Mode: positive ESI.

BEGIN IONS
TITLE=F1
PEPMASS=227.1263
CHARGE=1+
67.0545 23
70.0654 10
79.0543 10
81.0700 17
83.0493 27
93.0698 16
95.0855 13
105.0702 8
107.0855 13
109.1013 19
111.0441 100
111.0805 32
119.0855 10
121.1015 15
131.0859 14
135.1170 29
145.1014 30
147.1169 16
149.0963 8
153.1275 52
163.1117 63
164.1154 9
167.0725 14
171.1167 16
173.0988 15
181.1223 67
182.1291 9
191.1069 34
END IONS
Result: Likely formula C12H18O4 ([M+H]+, ion C12H19O4+). RT = 3.0 min.
Assigned peaks: m/z 67.0545 C5H7+; m/z 79.0543 C6H7+; m/z 81.0700 C6H9+; m/z 83.0493 C5H7O+; m/z 93.0698 C7H9+; m/z 95.0855 C7H11+; m/z 105.0702 C8H9+; m/z 107.0855 C8H11+; m/z 109.1013 C8H13+; m/z 111.0441 C6H7O2+; m/z 111.0805 C7H11O+; m/z 119.0855 C9H11+; m/z 121.1015 C9H13+; m/z 131.0859 C10H11+ (C2H8O4 lost); m/z 135.1170 C10H15+ (C2H4O4 lost); m/z 145.1014 C11H13+ (CH6O4 lost); m/z 147.1169 C11H15+ (CH4O4 lost); m/z 149.0963 C10H13O+ (C2H6O3 lost); m/z 153.1275 C10H17O+ (C2H2O3 lost); m/z 163.1117 C11H15O+ (CH2O2 + H2O lost); m/z 181.1223 C11H17O2+ (CH2O2 lost); m/z 191.1069 C12H15O2+ (2 H2O lost)

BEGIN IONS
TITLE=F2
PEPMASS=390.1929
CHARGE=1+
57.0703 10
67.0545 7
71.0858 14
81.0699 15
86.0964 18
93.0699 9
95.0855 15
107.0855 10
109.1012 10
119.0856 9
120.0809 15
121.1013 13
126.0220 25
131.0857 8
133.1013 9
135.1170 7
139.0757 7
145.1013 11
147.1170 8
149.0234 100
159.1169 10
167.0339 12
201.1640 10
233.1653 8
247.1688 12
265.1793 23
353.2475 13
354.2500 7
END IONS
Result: Tentative composition C21H28NO6+. This spectrum alone may not be enough to confirm it. RT = 3.1 min.
Assigned peaks: m/z 57.0703 C4H9+; m/z 67.0545 C5H7+; m/z 71.0858 C5H11+; m/z 81.0699 C6H9+; m/z 93.0699 C7H9+; m/z 95.0855 C7H11+; m/z 107.0855 C8H11+; m/z 109.1012 C8H13+; m/z 119.0856 C9H11+; m/z 121.1013 C9H13+; m/z 131.0857 C10H11+; m/z 133.1013 C10H13+; m/z 135.1170 C10H15+; m/z 139.0757 C8H11O2+; m/z 145.1013 C11H13+; m/z 147.1170 C11H15+; m/z 149.0234 C8H5O3+; m/z 159.1169 C12H15+; m/z 167.0339 C8H7O4+; m/z 201.1640 C15H21+; m/z 247.1688 C16H23O2+; m/z 265.1793 C16H25O3+
Possible structures for C21H24O6 [M+NH4]+ (probability): 6',7'-Dihydroxybergamottin, CC(=CCOc1c2ccoc2cc2oc(=O)ccc12)CCC(O)C(C)(C)O 30%; CC(=CCOc1cc(=O)oc2cc3occc3cc12)CCC(O)C(C)(C)O 4%; CC(=CCOc1c2occc2cc2ccc(=O)oc12)CCC(O)C(C)(C)O 3%; none of these 63%

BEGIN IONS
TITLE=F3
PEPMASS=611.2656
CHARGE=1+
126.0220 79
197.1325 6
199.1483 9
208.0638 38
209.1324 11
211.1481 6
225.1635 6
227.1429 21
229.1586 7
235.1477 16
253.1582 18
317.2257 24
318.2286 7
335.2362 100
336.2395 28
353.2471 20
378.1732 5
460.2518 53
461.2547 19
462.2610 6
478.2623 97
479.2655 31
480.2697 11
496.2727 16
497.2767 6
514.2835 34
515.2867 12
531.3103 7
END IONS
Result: Likely formula C26H43NO10S2 ([M+NH4]+, ion C26H47N2O10S2+). Class: Steroids and steroid derivatives. RT = 3.0 min.
Assigned peaks: m/z 126.0220 C2H8NO3S+; m/z 197.1325 C15H17+; m/z 199.1483 C15H19+; m/z 208.0638 C7H14NO4S+; m/z 211.1481 C16H19+; m/z 225.1635 C17H21+; m/z 227.1429 C16H19O+; m/z 229.1586 C16H21O+; m/z 460.2518 C22H38NO9+; m/z 478.2623 C22H40NO10+; m/z 514.2835 C26H44NO7S+ (H3NO3S lost); m/z 531.3103 C26H47N2O7S+ (SO3 lost)

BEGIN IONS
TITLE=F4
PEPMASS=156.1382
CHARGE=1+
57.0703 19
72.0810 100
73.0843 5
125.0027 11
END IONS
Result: Likely formula C9H17NO ([M+H]+, ion C9H18NO+). RT = 2.9 min.
Assigned peaks: m/z 57.0703 C4H9+ (C5H9NO lost); m/z 72.0810 C4H10N+ (C5H8O lost)

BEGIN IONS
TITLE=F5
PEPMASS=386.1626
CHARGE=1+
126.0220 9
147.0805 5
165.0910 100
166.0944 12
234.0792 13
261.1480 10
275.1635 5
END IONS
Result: [M+H]+ of C18H27NO6S; best candidate, uncertain: alpha-CEHC taurine, Cc1c(C)c2c(c(C)c1O)CCC(C)(CCC(=O)NCCS(=O)(=O)O)O2. Class: Benzopyrans. RT = 3.0 min.
Assigned peaks: m/z 126.0220 C2H8NO3S+; m/z 147.0805 C10H11O+; m/z 165.0910 C10H13O2+; m/z 234.0792 C9H16NO4S+; m/z 261.1480 C16H21O3+; m/z 275.1635 C17H23O3+
Possible structures for C18H27NO6S [M+H]+ (probability): alpha-CEHC taurine, Cc1c(C)c2c(c(C)c1O)CCC(C)(CCC(=O)NCCS(=O)(=O)O)O2 68%; none of these 32%

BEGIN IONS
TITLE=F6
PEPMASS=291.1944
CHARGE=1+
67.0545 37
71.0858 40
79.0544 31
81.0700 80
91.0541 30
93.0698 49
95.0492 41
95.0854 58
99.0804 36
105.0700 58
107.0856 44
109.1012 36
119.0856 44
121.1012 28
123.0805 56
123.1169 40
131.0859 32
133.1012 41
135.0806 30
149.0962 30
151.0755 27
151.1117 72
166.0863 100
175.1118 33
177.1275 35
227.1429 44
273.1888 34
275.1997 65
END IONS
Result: Low-mass fragments fit 135.0806 C9H11O+, 133.1012 C10H13+, 131.0859 C10H11+, 123.1169 C9H15+, 121.1012 C9H13+, 119.0856 C9H11+, 109.1012 C8H13+, 107.0856 C8H11+, 105.0700 C8H9+, 95.0854 C7H11+, 93.0698 C7H9+, 91.0541 C7H7+, 81.0700 C6H9+, 79.0544 C6H7+, 71.0858 C5H11+, 67.0545 C5H7+. RT = 3.0 min

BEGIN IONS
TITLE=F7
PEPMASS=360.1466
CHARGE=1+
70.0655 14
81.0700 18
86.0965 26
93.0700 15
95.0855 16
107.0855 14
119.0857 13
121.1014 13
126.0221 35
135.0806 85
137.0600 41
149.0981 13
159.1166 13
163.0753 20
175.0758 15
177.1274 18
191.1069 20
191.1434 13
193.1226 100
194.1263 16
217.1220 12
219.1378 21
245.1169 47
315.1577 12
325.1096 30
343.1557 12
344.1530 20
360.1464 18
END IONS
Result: Tentative composition C16H26NO6S+. A better scan would help confirm this. RT = 3.0 min.
Assigned peaks: m/z 70.0655 C4H8N+; m/z 81.0700 C6H9+; m/z 86.0965 C5H12N+; m/z 93.0700 C7H9+; m/z 95.0855 C7H11+; m/z 107.0855 C8H11+; m/z 119.0857 C9H11+; m/z 121.1014 C9H13+; m/z 126.0221 C2H8NO3S+; m/z 135.0806 C9H11O+; m/z 137.0600 C8H9O2+; m/z 159.1166 C12H15+; m/z 163.0753 C10H11O2+; m/z 175.0758 C11H11O2+; m/z 177.1274 C12H17O+; m/z 191.1069 C12H15O2+; m/z 191.1434 C13H19O+; m/z 193.1226 C12H17O2+; m/z 217.1220 C14H17O2+; m/z 219.1378 C14H19O2+; m/z 245.1169 C15H17O3+; m/z 325.1096 C16H21O5S+ (H2O + NH3 lost); m/z 360.1464 precursor
Possible structures for C16H25NO6S [M+H]+ (probability): COc1cc(CCCCCCC(=O)NCCS(=O)(=O)O)ccc1O (in silico) 10%; none of these 90%

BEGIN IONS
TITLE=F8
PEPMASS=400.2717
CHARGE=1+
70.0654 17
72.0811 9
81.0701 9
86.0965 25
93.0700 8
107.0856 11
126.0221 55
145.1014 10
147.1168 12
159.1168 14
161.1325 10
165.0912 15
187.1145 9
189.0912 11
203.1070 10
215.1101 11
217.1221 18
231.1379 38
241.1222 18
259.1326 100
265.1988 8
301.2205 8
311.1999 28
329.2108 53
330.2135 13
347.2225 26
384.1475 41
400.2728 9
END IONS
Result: Tentative composition C21H38NO6+. A better scan would help confirm this. Much of the strong signal is not assigned to this ion. RT = 3.0 min

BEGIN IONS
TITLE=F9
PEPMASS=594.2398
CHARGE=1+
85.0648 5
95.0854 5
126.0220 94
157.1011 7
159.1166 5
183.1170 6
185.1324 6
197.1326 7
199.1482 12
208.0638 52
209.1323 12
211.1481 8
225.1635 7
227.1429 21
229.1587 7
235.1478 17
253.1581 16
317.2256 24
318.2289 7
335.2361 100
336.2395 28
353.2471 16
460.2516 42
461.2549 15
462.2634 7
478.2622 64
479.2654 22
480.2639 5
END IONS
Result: Likely formula C26H43NO10S2 ([M+H]+, ion C26H44NO10S2+). Class: Steroids and steroid derivatives. RT = 3.0 min.
Assigned peaks: m/z 85.0648 C5H9O+; m/z 95.0854 C7H11+; m/z 126.0220 C2H8NO3S+; m/z 157.1011 C12H13+; m/z 159.1166 C12H15+; m/z 183.1170 C14H15+; m/z 185.1324 C14H17+; m/z 197.1326 C15H17+; m/z 199.1482 C15H19+; m/z 208.0638 C7H14NO4S+; m/z 209.1323 C16H17+; m/z 211.1481 C16H19+; m/z 225.1635 C17H21+; m/z 227.1429 C16H19O+; m/z 229.1587 C16H21O+; m/z 235.1478 C18H19+; m/z 253.1581 C18H21O+; m/z 317.2256 C24H29+; m/z 335.2361 C24H31O+; m/z 353.2471 C24H33O2+; m/z 460.2516 C23H40O7S+•; m/z 478.2622 C22H40NO10+

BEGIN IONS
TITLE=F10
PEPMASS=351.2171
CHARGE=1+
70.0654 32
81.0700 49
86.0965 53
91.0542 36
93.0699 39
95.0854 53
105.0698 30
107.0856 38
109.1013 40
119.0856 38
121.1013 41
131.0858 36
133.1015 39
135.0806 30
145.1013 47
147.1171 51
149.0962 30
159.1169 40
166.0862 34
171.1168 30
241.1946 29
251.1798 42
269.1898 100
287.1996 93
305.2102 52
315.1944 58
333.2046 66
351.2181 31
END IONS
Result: Low-mass fragments fit 171.1168 C13H15+, 159.1169 C12H15+, 149.0962 C10H13O+, 147.1171 C11H15+, 145.1013 C11H13+, 135.0806 C9H11O+, 133.1015 C10H13+, 131.0858 C10H11+, 121.1013 C9H13+, 119.0856 C9H11+, 109.1013 C8H13+, 107.0856 C8H11+, 105.0698 C8H9+, 95.0854 C7H11+, 93.0699 C7H9+, 91.0542 C7H7+, 86.0965 C5H12N+, 81.0700 C6H9+, 70.0654 C4H8N+. RT = 3.0 min

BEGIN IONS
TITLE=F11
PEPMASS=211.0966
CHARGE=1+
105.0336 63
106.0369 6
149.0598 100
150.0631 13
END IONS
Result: Likely 2-(2-Hydroxyethoxy)ethyl benzoate, O=C(OCCOCCO)c1ccccc1 (C11H14O4, [M+H]+). Class: Benzene and substituted derivatives. RT = 3.0 min.
Assigned peaks: m/z 105.0336 C7H5O+ benzoyl; m/z 149.0598 C9H9O2+ (*CCOC(=O)c1ccccc1)
Possible structures for C11H14O4 [M+H]+ (probability): 2-(2-Hydroxyethoxy)ethyl benzoate, O=C(OCCOCCO)c1ccccc1 76%; none of these 24%

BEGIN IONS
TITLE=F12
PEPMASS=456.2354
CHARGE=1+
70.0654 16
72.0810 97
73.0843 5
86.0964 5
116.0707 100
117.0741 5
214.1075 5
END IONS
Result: Candidate ion formulas, none certain: C19H39NO9P+, score 0.58. Top candidate: [M+H]+ of C19H38NO9P. Under C19H39NO9P+: fragments: 214.1075 C10H16NO4+, 116.0707 C5H10NO2+, 86.0964 C5H12N+, 72.0810 C4H10N+, 70.0654 C4H8N+. RT = 3.1 min

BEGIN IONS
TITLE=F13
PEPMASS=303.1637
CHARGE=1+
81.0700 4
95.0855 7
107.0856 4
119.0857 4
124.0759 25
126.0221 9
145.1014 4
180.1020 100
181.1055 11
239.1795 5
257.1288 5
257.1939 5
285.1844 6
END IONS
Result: Low-mass fragments fit 95.0855 C7H11+. RT = 3.0 min

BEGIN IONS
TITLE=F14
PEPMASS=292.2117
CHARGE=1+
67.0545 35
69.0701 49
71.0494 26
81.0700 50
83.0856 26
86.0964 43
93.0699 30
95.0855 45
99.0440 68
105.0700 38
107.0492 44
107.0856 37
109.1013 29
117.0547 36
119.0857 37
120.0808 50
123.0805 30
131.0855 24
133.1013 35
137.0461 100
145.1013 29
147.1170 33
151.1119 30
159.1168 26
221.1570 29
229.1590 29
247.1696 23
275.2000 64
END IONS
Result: Tentative composition C14H30NO5+. Another ion of the same compound would help confirm this. RT = 2.9 min.
Assigned peaks: m/z 67.0545 C5H7+; m/z 69.0701 C5H9+; m/z 71.0494 C4H7O+; m/z 81.0700 C6H9+; m/z 83.0856 C6H11+; m/z 86.0964 C5H12N+; m/z 93.0699 C7H9+; m/z 95.0855 C7H11+; m/z 99.0440 C5H7O2+; m/z 105.0700 C8H9+; m/z 107.0492 C7H7O+; m/z 107.0856 C8H11+; m/z 109.1013 C8H13+; m/z 117.0547 C5H9O3+; m/z 119.0857 C9H11+; m/z 120.0808 C8H10N+; m/z 123.0805 C8H11O+; m/z 131.0855 C10H11+; m/z 133.1013 C10H13+; m/z 145.1013 C11H13+; m/z 147.1170 C11H15+; m/z 151.1119 C10H15O+; m/z 159.1168 C12H15+

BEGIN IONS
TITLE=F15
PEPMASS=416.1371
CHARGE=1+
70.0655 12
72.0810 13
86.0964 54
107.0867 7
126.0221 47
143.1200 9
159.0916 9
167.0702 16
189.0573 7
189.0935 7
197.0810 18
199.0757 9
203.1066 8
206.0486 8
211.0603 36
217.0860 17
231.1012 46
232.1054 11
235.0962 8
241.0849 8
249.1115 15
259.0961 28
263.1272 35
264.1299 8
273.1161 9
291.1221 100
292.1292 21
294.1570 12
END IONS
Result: Likely formula C18H25NO8S ([M+H]+, ion C18H26NO8S+). RT = 3.0 min.
Assigned peaks: m/z 70.0655 C4H8N+; m/z 72.0810 C4H10N+; m/z 86.0964 C5H12N+; m/z 126.0221 C2H8NO3S+; m/z 167.0702 C9H11O3+; m/z 189.0935 C9H17O2S+; m/z 197.0810 C10H13O4+; m/z 199.0757 C13H11O2+; m/z 203.1066 C13H15O2+; m/z 206.0486 C7H12NO4S+; m/z 211.0603 C10H11O5+; m/z 217.0860 C13H13O3+; m/z 231.1012 C14H15O3+; m/z 235.0962 C13H15O4+; m/z 241.0849 C15H13O3+; m/z 249.1115 C14H17O4+; m/z 259.0961 C15H15O4+; m/z 263.1272 C15H19O4+; m/z 273.1161 C13H21O4S+; m/z 291.1221 C16H19O5+; m/z 292.1292 C16H20O5+•
Possible structures for C18H25NO8S [M+H]+ (probability): COC1=C(OC)C(=O)C(CC=C(C)CCC(=O)NCCS(=O)(=O)O)=C(C)C1=O (in silico) 21%; none of these 79%

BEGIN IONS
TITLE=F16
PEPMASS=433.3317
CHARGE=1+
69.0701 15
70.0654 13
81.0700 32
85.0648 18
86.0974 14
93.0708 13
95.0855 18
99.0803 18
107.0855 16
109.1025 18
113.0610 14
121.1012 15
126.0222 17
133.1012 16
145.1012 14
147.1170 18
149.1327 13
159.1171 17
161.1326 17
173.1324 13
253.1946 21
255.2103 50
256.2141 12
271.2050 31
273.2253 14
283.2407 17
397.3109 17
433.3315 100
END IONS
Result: Precursor loses 2 H2O to 397.3109. Low-mass fragments fit 173.1324 C13H17+, 161.1326 C12H17+, 159.1171 C12H15+, 149.1327 C11H17+, 147.1170 C11H15+, 145.1012 C11H13+, 133.1012 C10H13+, 121.1012 C9H13+, 107.0855 C8H11+, 95.0855 C7H11+, 93.0708 C7H9+, 86.0974 C5H12N+, 81.0700 C6H9+, 70.0654 C4H8N+, 69.0701 C5H9+. RT = 3.0 min

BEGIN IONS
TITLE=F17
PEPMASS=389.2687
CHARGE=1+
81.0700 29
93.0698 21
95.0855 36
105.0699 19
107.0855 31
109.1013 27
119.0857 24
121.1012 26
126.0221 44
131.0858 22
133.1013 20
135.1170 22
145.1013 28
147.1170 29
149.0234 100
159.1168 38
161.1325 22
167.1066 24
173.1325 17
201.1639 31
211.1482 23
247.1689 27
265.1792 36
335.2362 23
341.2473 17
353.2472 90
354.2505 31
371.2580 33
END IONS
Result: Likely formula C24H36O4 ([M+H]+, ion C24H37O4+). RT = 3.1 min.
Assigned peaks: m/z 81.0700 C6H9+; m/z 93.0698 C7H9+; m/z 95.0855 C7H11+; m/z 105.0699 C8H9+; m/z 107.0855 C8H11+; m/z 109.1013 C8H13+; m/z 119.0857 C9H11+; m/z 121.1012 C9H13+; m/z 131.0858 C10H11+; m/z 133.1013 C10H13+; m/z 135.1170 C10H15+; m/z 145.1013 C11H13+; m/z 147.1170 C11H15+; m/z 149.0234 C8H5O3+; m/z 159.1168 C12H15+; m/z 161.1325 C12H17+; m/z 167.1066 C10H15O2+; m/z 173.1325 C13H17+; m/z 201.1639 C15H21+; m/z 211.1482 C16H19+; m/z 247.1689 C16H23O2+; m/z 265.1792 C16H25O3+; m/z 335.2362 C24H31O+ (3 H2O lost); m/z 341.2473 C23H33O2+ (CH4O2 lost); m/z 353.2472 C24H33O2+ (2 H2O lost); m/z 371.2580 C24H35O3+ (H2O lost)
Possible structures for C24H36O4 [M+H]+ (probability): 3,12-Diketocholanic acid, CC(CCC(=O)O)C1CCC2C3CCC4CC(=O)CCC4(C)C3CC(=O)C12C 6%; CC(=O)OC1CCC2(C)C(CC=C3C2CCC2(C)C3CCC2C(C)C(=O)O)C1 6%; none of these 88%

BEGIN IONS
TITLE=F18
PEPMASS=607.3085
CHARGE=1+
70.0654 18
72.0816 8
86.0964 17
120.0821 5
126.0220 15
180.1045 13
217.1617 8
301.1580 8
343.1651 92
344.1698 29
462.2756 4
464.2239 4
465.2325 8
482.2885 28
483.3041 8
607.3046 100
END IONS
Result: Low-mass fragments fit 86.0964 C5H12N+, 72.0816 C4H10N+, 70.0654 C4H8N+. RT = 3.1 min

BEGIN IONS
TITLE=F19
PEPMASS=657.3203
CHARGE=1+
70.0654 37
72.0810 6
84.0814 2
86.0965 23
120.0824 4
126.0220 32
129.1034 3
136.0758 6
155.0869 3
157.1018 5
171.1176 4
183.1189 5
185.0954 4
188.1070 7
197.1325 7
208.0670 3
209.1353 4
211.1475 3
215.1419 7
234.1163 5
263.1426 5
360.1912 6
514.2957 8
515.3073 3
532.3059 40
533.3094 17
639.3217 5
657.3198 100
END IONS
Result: Low-mass fragments fit 171.1176 C13H15+, 157.1018 C12H13+, 86.0965 C5H12N+, 72.0810 C4H10N+, 70.0654 C4H8N+. RT = 3.0 min

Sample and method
Organism: Mus musculus
Acquired on: Q-Exactive
Preparation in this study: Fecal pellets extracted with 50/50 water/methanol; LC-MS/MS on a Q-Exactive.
This injection: time: collection 10; setting: In chamber; extract: 50/50 water/methanol; treatment: intermittent hypoxia (IHH); medium: high-fat diet; cage: 1; genotype: LDLR knockout; dose: 8 weeks; latitude and longitude as deposited: 32.84 N, 117.26 W; material: feces
Title: Mouse Fecal Metabolites
Keywords: Mouse, Fecal, Feces
MassIVE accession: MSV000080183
